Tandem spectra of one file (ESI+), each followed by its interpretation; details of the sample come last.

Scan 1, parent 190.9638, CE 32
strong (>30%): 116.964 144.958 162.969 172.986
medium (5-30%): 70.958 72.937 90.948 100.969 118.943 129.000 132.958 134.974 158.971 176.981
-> Likely inorganic or metal-containing ion. Estimated probability 0.80. Elutes at 2.1 min.

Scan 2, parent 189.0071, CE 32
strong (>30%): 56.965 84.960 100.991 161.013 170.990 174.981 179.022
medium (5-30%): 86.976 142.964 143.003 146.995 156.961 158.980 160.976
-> Probably not a sample metabolite as such: calcium adduct ion, CaC5H9O5+. A better scan would help confirm this. Estimated probability 0.86. The spectrum may be mixed. Elutes at 2.1 min.

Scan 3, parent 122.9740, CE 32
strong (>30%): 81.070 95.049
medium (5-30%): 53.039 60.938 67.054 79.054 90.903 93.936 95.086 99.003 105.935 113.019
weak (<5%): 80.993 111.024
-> No confident match or formula. The spectrum may be mixed. Elutes at 2.1 min.

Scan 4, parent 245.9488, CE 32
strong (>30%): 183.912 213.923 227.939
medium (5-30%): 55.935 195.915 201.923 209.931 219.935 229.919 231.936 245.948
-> Likely inorganic or metal-containing ion. Estimated probability 0.80. Elutes at 2.1 min.

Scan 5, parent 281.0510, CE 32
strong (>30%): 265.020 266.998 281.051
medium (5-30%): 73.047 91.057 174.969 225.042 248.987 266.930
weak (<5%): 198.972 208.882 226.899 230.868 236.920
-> Likely siloxane background ion. Estimated probability 0.95. Elutes at 2.1 min.

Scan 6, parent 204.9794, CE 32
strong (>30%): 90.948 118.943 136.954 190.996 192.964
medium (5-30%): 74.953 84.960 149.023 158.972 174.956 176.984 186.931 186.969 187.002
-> Likely inorganic or metal-containing ion. Estimated probability 0.80. The spectrum may be mixed. Elutes at 2.1 min.

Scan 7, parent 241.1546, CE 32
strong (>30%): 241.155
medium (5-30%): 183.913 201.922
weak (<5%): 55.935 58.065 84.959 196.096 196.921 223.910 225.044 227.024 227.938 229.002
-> Best ion formula, uncertain: C12H21N2O3+. A better scan would help confirm this. Elutes at 2.1 min.

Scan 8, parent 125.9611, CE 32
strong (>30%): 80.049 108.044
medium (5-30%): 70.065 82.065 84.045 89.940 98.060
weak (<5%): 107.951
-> Unknown. Elutes at 2.1 min.

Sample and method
Source: Homo sapiens
MS platform: Thermo Q Exactive HF-X Orbitrap
Study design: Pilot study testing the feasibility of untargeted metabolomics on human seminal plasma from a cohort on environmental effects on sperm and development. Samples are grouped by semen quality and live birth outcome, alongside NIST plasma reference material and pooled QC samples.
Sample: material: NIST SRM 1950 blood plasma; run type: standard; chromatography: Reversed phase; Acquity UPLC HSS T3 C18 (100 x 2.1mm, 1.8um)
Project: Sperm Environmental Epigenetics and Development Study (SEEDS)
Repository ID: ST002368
